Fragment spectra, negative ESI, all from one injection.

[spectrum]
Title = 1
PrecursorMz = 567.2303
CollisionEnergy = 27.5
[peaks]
57.0345; 66 [C3H5O-]
59.0139; 234 [C2H3O2-]
71.0139; 125 [C3H3O2-]
73.0297; 13 [C3H5O2-]
85.0294; 14 [C4H5O2-]
89.0244; 299 [C3H5O3-]
101.0245; 201 [C4H5O3-]
113.0242; 85 [C5H5O3-]
119.0352; 136 [C4H7O4-]
121.0657; 67 [C8H9O-]
131.0354; 10
135.1175; 12 [C10H15-]
137.0974; 78 [C9H13O-]
143.0343; 19 [C6H7O4-]
146.0370; 10
153.0557; 15 [C8H9O3-]
161.0466; 11
161.0606; 12 [C10H9O2-]
161.0968; 82 [C11H13O-]
163.0613; 66 [C6H11O5-]
163.0765; 250 [C10H11O2-]
179.0562; 22 [C6H11O6-]
179.1074; 14 [C11H15O2-]
181.0721; 171 [C6H13O6-]
181.0867; 25 [C10H13O3-]
223.0981; 16 [C12H15O4-]
343.1240; 53 [C12H23O11-]
567.2306; 1000 [precursor]
Assignment: Tentative composition C24H39O15-. (p = 0.51).
Possible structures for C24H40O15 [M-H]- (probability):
- CC1OC(OC2CCCCC2OC2OC(CO)C(O)C(O)C2OCCCC(C(=O)O)C(=O)O)C(O)C(O)C1O (0.15)
- something else (0.85)

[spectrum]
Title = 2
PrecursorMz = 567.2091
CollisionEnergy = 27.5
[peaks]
59.0139; 161 [C2H3O2-]
71.0137; 102 [C3H3O2-]
89.0244; 189 [C3H5O3-]
101.0242; 41 [C4H5O3-]
113.0247; 33
118.0737; 20
119.0345; 85 [C4H7O4-]
167.0346; 33
167.0713; 36
179.0558; 97 [C6H11O6-]
256.1096; 28
284.1061; 108 [C17H16O4-•]
295.0964; 36
296.1059; 209 [C18H16O4-•]
297.1130; 41 [C18H17O4-]
310.0860; 37
311.0925; 170 [C18H15O5-]
312.1006; 1000 [C18H16O5-•]
327.1239; 626 [C19H19O5-]
510.1877; 20
Assignment: Tentative composition C27H35O13-. (p = 0.85).

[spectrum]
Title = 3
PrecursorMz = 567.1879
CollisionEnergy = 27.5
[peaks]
59.0138; 492 [C2H3O2-]
101.0244; 69 [C4H5O3-]
108.0215; 87
123.0453; 140 [C7H7O2-]
134.0375; 128 [C8H6O2-•]
136.0163; 83
146.0374; 190 [C9H6O2-•]
149.0604; 97 [C9H9O2-]
151.0402; 339 [C8H7O3-]
161.0605; 135 [C10H9O2-]
163.0403; 128 [C9H7O3-]
164.0480; 93
179.0715; 124 [C10H11O3-]
181.0867; 89 [C10H13O3-]
187.0402; 104 [C11H7O3-]
204.0430; 111 [C11H8O4-•]
219.0659; 86 [C12H11O4-]
220.0378; 85
235.0622; 125 [C12H11O5-]
245.0454; 184 [C13H9O5-]
253.0921; 70 [C9H17O8-]
278.0581; 71
295.0618; 135 [C17H11O5-]
310.0856; 115 [C18H14O5-•]
331.2492; 423
369.0977; 278 [C20H17O7-]
387.1086; 1000 [C20H19O8-]
549.1762; 77 [C30H29O10- (H2O lost)]
Assignment: Tentative composition C30H31O11-. (p = 0.58).

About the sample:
Source given for the study: Taxus wallichiana var. chinensis
MS platform: Q Exactive
Data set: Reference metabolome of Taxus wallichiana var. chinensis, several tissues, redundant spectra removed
